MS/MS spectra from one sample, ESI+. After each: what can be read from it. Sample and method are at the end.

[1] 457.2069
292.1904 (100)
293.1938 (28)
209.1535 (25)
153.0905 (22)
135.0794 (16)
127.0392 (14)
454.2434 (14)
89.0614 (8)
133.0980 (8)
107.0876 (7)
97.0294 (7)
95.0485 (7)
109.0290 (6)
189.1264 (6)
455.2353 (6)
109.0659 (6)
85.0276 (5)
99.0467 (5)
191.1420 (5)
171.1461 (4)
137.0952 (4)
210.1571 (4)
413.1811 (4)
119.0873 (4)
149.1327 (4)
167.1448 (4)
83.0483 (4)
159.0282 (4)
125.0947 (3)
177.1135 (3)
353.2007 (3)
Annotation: Ion formula probably C22H33O10+. Retention 218 s.

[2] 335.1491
207.0803 (100) C15H11O+
235.0747 (96) C16H11O2+
239.1065 (85) C16H15O2+ loss of C2H8O4
299.1281 (81) C18H19O4+ loss of 2 H2O
267.1008 (77) C17H15O3+ loss of CH8O3
269.0799 (74) C16H13O4+ loss of C2H10O2
284.1053 (52) C17H16O4+•
224.0818 (48) C15H12O2+•
252.0763 (46) C16H12O3+•
179.0849 (44) C14H11+
253.0852 (33) C16H13O3+ loss of C2H10O3
270.0876 (32) C16H14O4+•
317.1384 (29) C18H21O5+ loss of H2O
241.0853 (28) C15H13O3+ loss of C3H10O3
225.0878 (21)
196.0888 (21) C14H12O+•
268.1070 (20)
285.1095 (19)
236.0802 (18)
237.0540 (18) C15H9O3+ loss of C3H14O3
217.0652 (18) C16H9O+
240.1108 (18)
271.0973 (18) C16H15O4+ loss of C2H8O2
255.0667 (18)
223.0770 (16)
255.1020 (16) C16H15O3+ loss of C2H8O3
208.0849 (16)
218.0692 (15)
221.0957 (15) C16H13O+
211.0736 (14)
256.1098 (14) C16H16O3+•
211.1111 (14) C15H15O+
234.0687 (14)
227.0701 (14)
271.1321 (14) C17H19O3+ loss of CH2O2 + H2O
300.1314 (13)
Annotation: Ion C18H23O6+, likely [M+H]+ of C18H22O6; structure open. Retention 214 s.
Ranked candidates for C18H22O6 [M+H]+: 0.31 COc1cc(CCO)cc(-c2cc(CCO)cc(OC)c2O)c1O; 0.09 COc1cc(C(C)O)cc(-c2cc(C(C)O)cc(OC)c2O)c1O; 0.60 none of these

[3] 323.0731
104.9818 (100)
191.0822 (58) C10H11N2O2+
130.0486 (32) C5H8NO3+ from *C(=O)CCC(N)C(=O)O
84.0445 (28) C4H6NO+
194.0297 (18) C6H12NO2S2+ from *NC(CSSCC=C)C(=O)O
120.0085 (14)
249.0507 (11)
102.0571 (9)
177.0048 (9)
232.0254 (8) C8H10NO5S+ loss of C3H9NS
175.0855 (8) C10H11N2O+
307.1301 (7)
192.0834 (6)
106.9771 (6)
186.0252 (6) C4H12NO3S2+
105.9861 (6)
260.0406 (5) C10H14NO3S2+ loss of CH5NO2
147.0885 (5)
173.0667 (5)
128.0702 (5) C6H10NO2+
130.9996 (4)
Annotation: [M+H]+ of C11H18N2O5S2, probably gamma-glutamyl-S-allylmercaptocysteine, C=CCSSCC(NC(=O)CCC(N)C(=O)O)C(=O)O. Class: Carboxylic acids and derivatives. Retention 195 s.
Ranked candidates for C11H18N2O5S2 [M+H]+: 0.74 gamma-glutamyl-S-allylmercaptocysteine, C=CCSSCC(NC(=O)CCC(N)C(=O)O)C(=O)O; 0.26 none of these

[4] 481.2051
481.2029 (100) precursor
437.2152 (53) C21H34NaO8+ loss of CO2
479.1888 (33)
435.1977 (29) C21H32NaO8+ loss of CH2O2
307.1537 (23) C17H23O5+
289.0536 (22)
395.2030 (19) C19H32NaO7+ loss of C3H2O3
316.1595 (18)
393.1887 (16)
269.1903 (14) C19H25O+
245.0326 (12)
438.2159 (10)
233.1501 (9) C13H22NaO2+
203.0241 (9)
271.0467 (8)
316.6649 (8)
197.1159 (8) C11H17O3+
387.1322 (6)
419.2046 (6) C21H32NaO7+ loss of CH2O3
429.1768 (6) C20H29O10+ loss of C2H5Na
251.1790 (6) C19H23+
127.0386 (6) C6H7O3+
158.9953 (6)
235.1366 (6)
436.1890 (6)
219.0211 (5)
175.1060 (5)
171.1159 (5) C13H15+
177.0043 (5)
146.0598 (5)
303.0506 (5)
263.0454 (5)
363.1326 (4)
242.1232 (4)
350.1504 (4)
189.0052 (4)
Annotation: Ion C22H34NaO10+, likely [M+Na]+ of C22H34O10; structure open. This scan alone may not settle the call. Retention 260 s.

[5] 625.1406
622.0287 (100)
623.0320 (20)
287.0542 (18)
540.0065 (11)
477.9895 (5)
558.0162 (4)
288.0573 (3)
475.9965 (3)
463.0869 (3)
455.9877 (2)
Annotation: Ion formula probably C27H29O17+. This scan alone may not settle the call. Some main peaks are unassigned, so the spectrum may be mixed. Retention 196 s.

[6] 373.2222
135.1162 (100) C10H15+
193.1582 (56) C13H21O+
109.1009 (45) C8H13+
175.1469 (41) C13H19+
211.1699 (39) C13H23O2+
133.1009 (24) C10H13+
151.1481 (24) C11H19+
137.0958 (23) C9H13O+
151.1101 (21)
119.0859 (18) C9H11+
149.1336 (15)
107.0849 (13) C8H11+
95.0848 (12) C7H11+
110.1043 (11)
123.0796 (10) C8H11O+
165.1617 (9)
121.1008 (9) C9H13+
191.1396 (9)
136.1206 (9)
153.1285 (8)
109.0641 (8) C7H9O+
152.1156 (7)
147.1176 (7)
123.1140 (5)
212.1728 (5)
149.0965 (5) C10H13O+
194.1621 (5)
138.1006 (5)
176.1509 (4)
209.1526 (4)
173.1325 (4)
153.0556 (4)
139.1091 (4)
125.0619 (3)
371.1230 (3)
81.0705 (3)
Annotation: Ion C19H33O7+, likely [M+H]+ of C19H32O7; structure open. Retention 245 s.
Ranked candidates for C19H32O7 [M+H]+: 0.12 CC1=CC(=O)CC(C)(C)C1CCC(C)OC1OC(CO)C(O)C(O)C1O; 0.88 none of these

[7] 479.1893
479.1898 (100) precursor
435.1999 (93) C21H32NaO8+ loss of CO2
393.1889 (38)
436.2029 (26)
427.1639 (19)
151.1110 (10) C10H15O+
437.2088 (8)
231.1343 (7) C13H20NaO2+
209.1525 (7) C13H21O2+
417.1871 (7) C21H30NaO7+ loss of CH2O3
191.1456 (7)
375.1764 (5) C19H28NaO6+
409.1521 (5)
394.1928 (5)
237.0251 (5)
289.0597 (5)
325.1322 (4)
428.1679 (4)
418.1977 (4)
149.1327 (4) C11H17+
121.0958 (4)
271.0414 (3)
283.1229 (3)
107.0847 (3)
197.1180 (3)
219.0196 (3)
133.1000 (3)
410.1581 (3)
127.0405 (2)
137.0954 (2)
227.0571 (2)
287.0575 (2)
192.1451 (2)
317.0643 (2)
165.1242 (2)
255.0406 (2)
Annotation: Ion C22H32NaO10+, likely [M+Na]+ of C22H32O10; structure open. Retention 258 s.
Ranked candidates for C22H32O10 [M+Na]+: 0.19 CC1=CC(=O)CC(C)(C)C1C=CC(C)OC1OC(COC(=O)CC(=O)O)C(O)C(O)C1O (in silico); 0.81 none of these

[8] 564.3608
163.1121 (100) C11H15O+
179.1053 (70) C11H15O2+
161.0964 (34) C11H13O+
191.1059 (24) C12H15O2+
189.0911 (21) C12H13O2+
133.0981 (18)
303.0493 (18)
137.0585 (17) C8H9O2+
207.0995 (16)
237.1106 (14) C13H17O4+
227.1252 (13)
209.1152 (13)
89.0599 (12) C4H9O2+
299.1288 (12) C18H19O4+
107.0848 (12) C8H11+
175.0765 (12)
181.1235 (11)
145.0463 (11)
164.1159 (11)
85.0280 (10) C4H5O2+
177.0509 (10)
105.0692 (9) C8H9+
317.1411 (9)
399.1635 (9)
180.1103 (8)
145.0970 (8)
287.0518 (8)
99.0429 (8) C5H7O2+
84.0815 (7)
225.1095 (7)
121.1006 (7) C9H13+
337.1089 (7)
151.0754 (7) C9H11O2+
135.1161 (6) C10H15+
177.1121 (6) C8H17O4+
283.0846 (6)
Annotation: Tentatively dodecaethylene glycol, OCCOCCOCCOCCOCCOCCOCCOCCOCCOCCOCCOCCO (C24H50O13, [M+NH4]+). This scan alone may not settle the call. Retention 230 s.
Ranked candidates for C24H50O13 [M+NH4]+: 0.70 dodecaethylene glycol, OCCOCCOCCOCCOCCOCCOCCOCCOCCOCCOCCOCCO; 0.30 none of these

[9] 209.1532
109.0644 (100) C7H9O+
167.1428 (79) C11H19O+ loss of C2H2O
111.0799 (76) C7H11O+ loss of C6H10O
133.1007 (70) C10H13+ loss of C3H8O2
107.0858 (68) C8H11+
109.1007 (68) C8H13+
83.0500 (66) C5H7O+
105.0692 (59) C8H9+
125.0956 (46) C8H13O+ loss of C5H8O
93.0699 (41) C7H9+
149.1321 (40) C11H17+ loss of C2H4O2
97.0646 (40) C6H9O+
123.1173 (40) C9H15+ loss of C4H6O2
121.1021 (36)
151.1123 (33) C10H15O+ loss of C3H6O
95.0487 (27) C6H7O+
83.0854 (26) C6H11+
81.0706 (25) C6H9+
91.0535 (25) C7H7+
95.0863 (21) C7H11+
79.0545 (19) C6H7+
97.1008 (19) C7H13+
119.0853 (19) C9H11+ loss of C4H10O2
105.0437 (17)
110.0680 (15)
143.0840 (14)
123.0801 (13) C8H11O+ loss of C5H10O
112.0874 (13)
131.0863 (13)
119.0615 (11)
69.0708 (9)
145.1005 (9) C11H13+ loss of C2H8O2
153.0900 (9) C9H13O2+ loss of C4H8
158.1109 (9)
135.0800 (9) C9H11O+ loss of C4H10O
152.1123 (9)
Annotation: Ion C13H21O2+, likely [M+H]+ of C13H20O2; structure open. Retention 199 s.

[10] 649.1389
649.1391 (100) precursor
347.0951 (59)
487.0850 (44)
348.1026 (9)
488.0948 (8)
395.0254 (8)
287.0585 (7) C8H15O11+
303.0533 (7) C8H15O12+
85.0283 (7) C4H5O2+
145.0486 (7) C6H9O4+
337.1051 (5)
381.0768 (5)
325.0292 (4)
503.0467 (4)
237.0283 (4)
177.0572 (4)
Annotation: Ion formula probably C27H30NaO17+. Another ion of the same compound would help confirm this. Retention 213 s.

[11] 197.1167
133.1006 (100) C10H13+ loss of CH2O2 + H2O
105.0696 (66) C8H9+ loss of C3H8O3
179.1047 (52)
107.0843 (45) C8H11+ loss of C3H6O3
91.0544 (35) C7H7+
161.0967 (32) C11H13O+ loss of 2 H2O
138.0657 (22)
134.1035 (19)
195.0881 (15)
131.0851 (14) C10H11+ loss of CH6O3
146.0710 (14)
123.0423 (12)
135.1147 (11)
93.0716 (11)
109.1011 (11) C8H13+ loss of C3H4O3
197.1187 (11) precursor
95.0477 (9)
119.0582 (9)
109.0664 (9)
137.0942 (9)
119.0873 (8)
106.0732 (7)
118.0756 (7)
180.1111 (6)
108.0908 (5)
151.1101 (5)
89.0386 (5) C7H5+
117.0719 (5)
143.0856 (5) C11H11+ loss of 3 H2O
139.0669 (4)
115.0549 (4) C9H7+ loss of C2H10O3
83.0592 (4)
135.0835 (4)
162.0955 (4)
137.0594 (4) C8H9O2+ loss of C3H8O
Annotation: Tentatively Loliolide, CC1(C)CC(O)CC2(C)OC(=O)C=C12 (C11H16O3, [M+H]+). This scan alone may not settle the call. Retention 224 s.
Ranked candidates for C11H16O3 [M+H]+: 0.61 Loliolide, CC1(C)CC(O)CC2(C)OC(=O)C=C12; 0.05 CC1(C)CC2=CC(=O)OC2C(C)(O)C1; 0.34 none of these

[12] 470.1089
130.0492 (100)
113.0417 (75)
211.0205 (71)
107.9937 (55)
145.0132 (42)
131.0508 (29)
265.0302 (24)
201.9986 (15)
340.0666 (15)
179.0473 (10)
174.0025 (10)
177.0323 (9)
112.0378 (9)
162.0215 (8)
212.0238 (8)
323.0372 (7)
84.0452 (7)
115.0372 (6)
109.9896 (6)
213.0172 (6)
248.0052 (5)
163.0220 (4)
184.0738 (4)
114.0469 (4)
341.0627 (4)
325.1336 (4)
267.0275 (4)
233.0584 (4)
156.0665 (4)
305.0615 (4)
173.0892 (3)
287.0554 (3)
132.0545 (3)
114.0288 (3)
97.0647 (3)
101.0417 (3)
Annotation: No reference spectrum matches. Formula: undetermined. Low-mass fragments fit 130.0492 C5H8NO3+, 84.0452 C4H6NO+. Retention 210 s.

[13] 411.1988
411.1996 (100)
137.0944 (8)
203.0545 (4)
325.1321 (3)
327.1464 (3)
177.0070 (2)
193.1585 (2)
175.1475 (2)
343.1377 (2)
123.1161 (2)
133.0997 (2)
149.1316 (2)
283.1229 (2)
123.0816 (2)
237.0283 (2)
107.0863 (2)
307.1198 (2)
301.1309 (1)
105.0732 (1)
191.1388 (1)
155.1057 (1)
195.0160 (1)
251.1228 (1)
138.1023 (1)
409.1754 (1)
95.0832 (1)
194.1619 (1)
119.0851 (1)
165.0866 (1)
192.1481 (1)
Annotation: The ion is C19H32NaO8+. Another ion of the same compound would help confirm this. Retention 200 s.

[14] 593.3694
287.1990 (100) C19H27O2+
269.1902 (50) C19H25O+
251.1797 (32) C19H23+
431.3158 (23) C27H43O4+
139.0753 (23) C8H11O2+
288.2025 (18)
270.1923 (12)
149.1335 (12)
593.3690 (11) precursor
252.1821 (10)
241.1935 (8) C18H25+
432.3200 (6)
299.2354 (6) C21H31O+
145.1017 (5) C11H13+
115.0771 (5)
281.2250 (4) C21H29+
127.0392 (4) C6H7O3+
157.0999 (4) C12H13+
159.1133 (4)
173.0928 (4)
209.1311 (4)
97.0657 (4)
121.0635 (4)
145.0476 (4)
167.1054 (3)
85.0296 (3)
395.2938 (3)
171.1160 (3)
175.1120 (3)
140.0767 (3)
109.0650 (3)
155.0874 (3)
269.1411 (3)
289.2076 (3)
271.2054 (2)
242.1996 (2)
Annotation: Ion C33H53O9+, likely [M+H]+ of C33H52O9; structure open. Retention 255 s.

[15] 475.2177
209.1530 (100) C13H21O2+
153.0905 (82) C9H13O2+
227.1644 (73) C13H23O3+
191.1429 (57) C13H19O+
147.1159 (57) C11H15+
133.0990 (47)
173.1316 (42) C13H17+
127.0381 (27) C6H7O3+
317.0657 (27)
95.0499 (23) C6H7O+
165.1283 (21)
109.0642 (17) C7H9O+
121.1007 (15) C9H13+
89.0602 (15) C4H9O2+
210.1557 (14)
145.0489 (13) C6H9O4+
135.0794 (13) C9H11O+
228.1663 (13)
207.1384 (13) C13H19O2+
231.0494 (12) C9H11O7+
85.0294 (12)
303.0493 (12)
154.0938 (12)
123.0804 (12) C8H11O+
107.0859 (12) C8H11+
99.0438 (11) C5H7O2+
163.1467 (11)
109.0283 (11) C6H5O2+
149.0946 (11)
149.1314 (11) C11H17+
177.1119 (10) C8H17O4+
159.0293 (10) C6H7O5+
171.1030 (9)
125.0951 (9) C8H13O+
105.0181 (9) C3H5O4+
115.0751 (9) C6H11O2+
Annotation: Ion C22H35O11+, likely [M+H]+ of C22H34O11; structure open. Retention 217 s.

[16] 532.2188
84.0815 (100) C5H10N+
337.1050 (25) C20H17O5+
529.2327 (20)
371.1296 (15)
532.2216 (9) precursor
338.1071 (9)
530.2325 (8)
177.0536 (8) C10H9O3+
289.0518 (7)
85.0833 (7)
163.0758 (6) C10H11O2+
201.0548 (6) C12H9O3+
317.0633 (5) C16H13O7+
250.1475 (5)
161.0950 (4) C11H13O+
485.2446 (4)
163.0384 (4) C9H7O3+
135.1158 (4) C10H15+
233.0660 (4)
Annotation: Ion formula probably C27H34NO10+. This scan alone may not settle the call. Retention 224 s.

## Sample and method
Source given for the study: food metagenome
Instrument: maXis
Study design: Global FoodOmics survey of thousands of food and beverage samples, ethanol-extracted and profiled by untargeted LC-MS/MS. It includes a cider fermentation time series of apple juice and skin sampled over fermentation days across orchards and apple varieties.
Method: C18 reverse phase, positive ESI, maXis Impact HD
Material: food
Data set: GFOP - Food - Plate1-26;28
